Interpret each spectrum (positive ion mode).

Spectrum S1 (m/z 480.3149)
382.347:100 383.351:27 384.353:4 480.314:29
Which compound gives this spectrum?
Ion C27H46NO4S+, likely [M+H]+ of C27H45NO4S; structure open. Likely class: Steroids and steroid derivatives. RT 3.8 min.
Peaks:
  m/z 480.314 precursor
  m/z 382.347 C27H44N+

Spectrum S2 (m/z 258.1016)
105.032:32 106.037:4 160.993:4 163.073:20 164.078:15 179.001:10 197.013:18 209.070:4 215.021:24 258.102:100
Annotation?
Reads as calcium adduct ion (CaC10H20NO4+). RT 3.9 min.

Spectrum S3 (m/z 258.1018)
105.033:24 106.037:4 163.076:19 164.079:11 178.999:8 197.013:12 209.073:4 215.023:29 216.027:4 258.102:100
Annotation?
Reads as calcium adduct ion (CaC10H20NO4+). RT 3.9 min.

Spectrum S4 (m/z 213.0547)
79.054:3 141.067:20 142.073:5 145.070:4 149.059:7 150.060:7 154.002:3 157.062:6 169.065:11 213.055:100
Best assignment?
Tentative composition C13H9O3+. RT 3.9 min.

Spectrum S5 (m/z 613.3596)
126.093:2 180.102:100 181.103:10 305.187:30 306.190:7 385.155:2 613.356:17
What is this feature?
Tentative composition C33H49N4O7+. Likely class: Tetrapyrroles and derivatives. RT 4.0 min.
Peaks:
  m/z 613.356 precursor
  m/z 305.187 C17H25N2O3+
  m/z 180.102 C10H14NO2+

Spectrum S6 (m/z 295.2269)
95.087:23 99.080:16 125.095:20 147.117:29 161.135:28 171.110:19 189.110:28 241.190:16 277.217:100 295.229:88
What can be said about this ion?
Precursor loses H2O to 277.217. Candidate ion formulas, none certain: C18H31O3+, score 0.83. If right, neutral C18H30O3, [M+H]+. If C18H31O3+: peaks explained: 277.217 C18H29O2+, 147.117 C11H15+, 99.080 C6H11O+. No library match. RT 4.0 min.

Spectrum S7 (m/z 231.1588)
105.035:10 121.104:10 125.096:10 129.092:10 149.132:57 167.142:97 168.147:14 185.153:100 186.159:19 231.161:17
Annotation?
Ion C12H23O4+, likely [M+H]+ of C12H22O4; structure open. RT 4.0 min.
Peaks:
  m/z 231.161 precursor
  m/z 185.153 C11H21O2+
  m/z 149.132 C11H17+
  m/z 129.092 C7H13O2+
  m/z 125.096 C8H13O+

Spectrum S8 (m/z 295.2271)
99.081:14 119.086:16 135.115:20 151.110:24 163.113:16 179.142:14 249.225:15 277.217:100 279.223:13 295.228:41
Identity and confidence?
Composition C18H31O3+; not identified further. RT 4.0 min.

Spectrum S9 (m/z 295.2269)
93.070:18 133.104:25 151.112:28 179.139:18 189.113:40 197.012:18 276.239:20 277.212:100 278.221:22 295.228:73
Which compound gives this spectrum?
By mass alone: 151.112 C10H15O+, 93.070 C7H9+. No confident formula. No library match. RT 4.0 min.

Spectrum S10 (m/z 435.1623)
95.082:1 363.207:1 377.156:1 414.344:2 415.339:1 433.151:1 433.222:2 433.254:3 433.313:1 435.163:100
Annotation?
Tentative composition C20H28NaO9+. A better scan would help confirm this. RT 4.1 min.

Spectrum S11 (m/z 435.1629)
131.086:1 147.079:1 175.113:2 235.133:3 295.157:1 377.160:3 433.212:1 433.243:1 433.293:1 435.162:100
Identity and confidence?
Tentative composition C20H28NaO9+. A better scan would help confirm this. RT 4.1 min.
Peaks:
  m/z 435.162 precursor
  m/z 377.160 C20H25O7+
  m/z 235.133 C14H19O3+
  m/z 147.079 C10H11O+
  m/z 131.086 C10H11+

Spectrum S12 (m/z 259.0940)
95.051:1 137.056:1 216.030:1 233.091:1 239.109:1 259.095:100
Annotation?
Tentative composition C13H16NaO4+. A better scan would help confirm this. RT 4.1 min.

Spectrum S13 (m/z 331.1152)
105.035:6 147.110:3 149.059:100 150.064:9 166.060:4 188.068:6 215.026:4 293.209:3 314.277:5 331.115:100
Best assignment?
Tentative composition C16H20NaO6+. RT 4.1 min.
Peaks:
  m/z 331.115 precursor
  m/z 149.059 C9H9O2+

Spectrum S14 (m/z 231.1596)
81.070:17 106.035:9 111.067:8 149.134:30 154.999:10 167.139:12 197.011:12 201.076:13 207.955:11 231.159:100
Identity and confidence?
Composition C12H23O4+; not identified further. RT 4.1 min.

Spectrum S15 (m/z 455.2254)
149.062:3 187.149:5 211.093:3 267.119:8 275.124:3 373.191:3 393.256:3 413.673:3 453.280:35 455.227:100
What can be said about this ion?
Tentative composition C21H36NaO9+. A better scan would help confirm this. RT 4.1 min.

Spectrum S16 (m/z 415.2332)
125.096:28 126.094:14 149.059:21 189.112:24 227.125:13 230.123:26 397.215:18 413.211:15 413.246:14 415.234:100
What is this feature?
Composition C21H35O8+; not identified further. A better scan would help confirm this. RT 4.1 min.

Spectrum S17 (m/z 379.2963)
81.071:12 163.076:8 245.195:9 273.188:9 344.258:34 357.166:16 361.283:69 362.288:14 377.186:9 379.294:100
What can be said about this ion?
Tentative composition C22H39N2O3+. RT 4.2 min.

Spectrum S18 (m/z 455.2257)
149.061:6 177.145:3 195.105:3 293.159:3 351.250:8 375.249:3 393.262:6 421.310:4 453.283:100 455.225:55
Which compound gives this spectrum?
Tentative composition C21H36NaO9+. A better scan would help confirm this. Much of the strong signal is not assigned to this ion. RT 4.2 min.

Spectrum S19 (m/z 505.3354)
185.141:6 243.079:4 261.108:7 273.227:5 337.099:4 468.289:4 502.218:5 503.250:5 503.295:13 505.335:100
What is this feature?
Tentative composition C24H50NaO9+. Another ion of the same compound would help confirm this. RT 4.2 min.

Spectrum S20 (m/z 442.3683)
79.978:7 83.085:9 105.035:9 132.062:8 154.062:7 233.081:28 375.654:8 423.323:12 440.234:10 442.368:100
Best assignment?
By mass alone: 83.085 C6H11+. No confident formula. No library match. RT 4.2 min.

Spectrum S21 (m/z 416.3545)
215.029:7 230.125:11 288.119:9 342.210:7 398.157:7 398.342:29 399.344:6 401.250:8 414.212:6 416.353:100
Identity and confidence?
Tentative composition C27H46NO2+. A better scan would help confirm this. RT 4.3 min.

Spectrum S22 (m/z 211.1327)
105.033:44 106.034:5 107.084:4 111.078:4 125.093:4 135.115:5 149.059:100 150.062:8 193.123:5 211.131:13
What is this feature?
Ion C12H19O3+, likely [M+H]+ of C12H18O3; structure open. A better scan would help confirm this. RT 4.3 min.
Peaks:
  m/z 211.131 precursor
  m/z 193.123 C12H17O2+
  m/z 149.059 C9H9O2+
  m/z 105.033 C7H5O+

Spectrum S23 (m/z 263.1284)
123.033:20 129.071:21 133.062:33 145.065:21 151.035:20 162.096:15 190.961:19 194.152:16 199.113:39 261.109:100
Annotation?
Tentative composition C15H19O4+. RT 4.3 min.

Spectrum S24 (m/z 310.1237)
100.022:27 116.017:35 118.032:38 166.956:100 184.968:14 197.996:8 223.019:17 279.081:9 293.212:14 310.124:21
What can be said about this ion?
Ion C12H25NO4PS+, likely [M+H]+ of C12H24NO4PS; structure open. RT 4.3 min.
Peaks:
  m/z 310.124 precursor
  m/z 279.081 C11H20O4PS+
  m/z 223.019 C7H12O4PS+
  m/z 166.956 C3H4O4PS+
  m/z 118.032 C4H8NOS+
  m/z 116.017 C4H6NOS+
  m/z 100.022 C4H6NS+

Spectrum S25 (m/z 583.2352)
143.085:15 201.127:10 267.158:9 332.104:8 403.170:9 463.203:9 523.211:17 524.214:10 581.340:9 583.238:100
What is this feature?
Tentative composition C26H40NaO13+. A better scan would help confirm this. RT 4.3 min.

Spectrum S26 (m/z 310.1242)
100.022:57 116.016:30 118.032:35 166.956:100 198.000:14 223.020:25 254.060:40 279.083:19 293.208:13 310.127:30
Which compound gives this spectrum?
Ion C12H25NO4PS+, likely [M+H]+ of C12H24NO4PS; structure open. RT 4.3 min.
Peaks:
  m/z 310.127 precursor
  m/z 279.083 C11H20O4PS+
  m/z 254.060 C8H17NO4PS+
  m/z 223.020 C7H12O4PS+
  m/z 166.956 C3H4O4PS+
  m/z 118.032 C4H8NOS+
  m/z 116.016 C4H6NOS+
  m/z 100.022 C4H6NS+

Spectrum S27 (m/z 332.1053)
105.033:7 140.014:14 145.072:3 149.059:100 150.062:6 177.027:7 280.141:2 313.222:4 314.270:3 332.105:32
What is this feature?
Tentative composition C18H19ClNO3+. A better scan would help confirm this. RT 4.3 min.
Peaks:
  m/z 332.105 precursor
  m/z 149.059 C9H9O2+
  m/z 105.033 C7H5O+

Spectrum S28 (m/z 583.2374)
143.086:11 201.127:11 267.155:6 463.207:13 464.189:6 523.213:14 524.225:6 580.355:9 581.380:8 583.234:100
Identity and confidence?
Tentative composition C26H40NaO13+. A better scan would help confirm this. RT 4.3 min.

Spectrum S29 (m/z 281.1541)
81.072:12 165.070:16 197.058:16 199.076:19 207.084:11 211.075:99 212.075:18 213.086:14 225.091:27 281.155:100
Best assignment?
Precursor loses C4H8 to 225.091. Candidate ion formulas, none certain: C19H21O2+, score 0.94. If right, neutral C19H20O2, [M+H]+. If C19H21O2+: peaks explained: 225.091 C15H13O2+, 211.075 C14H11O2+, 165.070 C13H9+. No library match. RT 4.4 min.

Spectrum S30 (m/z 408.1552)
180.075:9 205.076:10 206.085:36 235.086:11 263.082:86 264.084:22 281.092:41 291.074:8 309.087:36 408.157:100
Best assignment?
Ion C22H22N3O5+, likely [M+H]+ of C22H21N3O5; structure open. RT 4.4 min.
Candidates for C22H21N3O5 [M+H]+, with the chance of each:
  CC(C)C(NC(=O)c1cc2c([nH]c3ccccc32)c(-c2ccc(CO)o2)n1)C(=O)O (in silico) (21%)
  something else (79%)
Peaks:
  m/z 408.157 precursor
  m/z 309.087 C17H13N2O4+
  m/z 281.092 C16H13N2O3+
  m/z 263.082 C16H11N2O2+
  m/z 235.086 C15H11N2O+
  m/z 205.076 C14H9N2+

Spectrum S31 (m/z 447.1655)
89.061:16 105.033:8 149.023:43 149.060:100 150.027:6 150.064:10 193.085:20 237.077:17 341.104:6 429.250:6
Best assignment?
Tentative composition C23H27O9+. Likely class: Benzene and substituted derivatives. A better scan would help confirm this. RT 4.4 min.
Candidates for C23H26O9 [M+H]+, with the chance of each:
  O=C(OCCOCCOCCOCCOC(=O)c1ccccc1C(=O)O)c1ccccc1 (in silico) (10%)
  O=C(OCCOCCOC(=O)c1ccccc1C(=O)OCCOCCO)c1ccccc1 (in silico) (5%)
  something else (85%)
Peaks:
  m/z 193.085 C11H13O3+
  m/z 149.060 C9H9O2+
  m/z 149.023 C8H5O3+
  m/z 105.033 C7H5O+

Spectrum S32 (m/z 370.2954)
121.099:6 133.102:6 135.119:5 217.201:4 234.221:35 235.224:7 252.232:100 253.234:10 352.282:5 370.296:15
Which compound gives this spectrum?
Composition C21H40NO4+; not identified further. A better scan would help confirm this. RT 4.5 min.
Peaks:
  m/z 370.296 precursor
  m/z 252.232 C16H30NO+
  m/z 234.221 C16H28N+

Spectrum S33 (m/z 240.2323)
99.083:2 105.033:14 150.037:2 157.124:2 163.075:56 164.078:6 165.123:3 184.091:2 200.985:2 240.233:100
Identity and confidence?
Tentative composition C15H30NO+. Possibly formed in the source. RT 4.5 min.

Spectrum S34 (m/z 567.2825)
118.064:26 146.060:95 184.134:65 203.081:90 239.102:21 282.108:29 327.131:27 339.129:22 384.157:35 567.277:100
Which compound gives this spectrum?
Tentative composition C30H39N4O7+. RT 4.5 min.
Peaks:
  m/z 567.277 precursor
  m/z 339.129 C14H19N4O6+
  m/z 327.131 C15H21NO7+•
  m/z 282.108 C12H16N3O5+
  m/z 239.102 C11H15N2O4+
  m/z 203.081 C11H11N2O2+
  m/z 184.134 C10H18NO2+
  m/z 146.060 C9H8NO+

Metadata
Sample origin: Homo sapiens
MS platform: maXis
Sample metadata: material: feces
Data set: Danone fermentation study
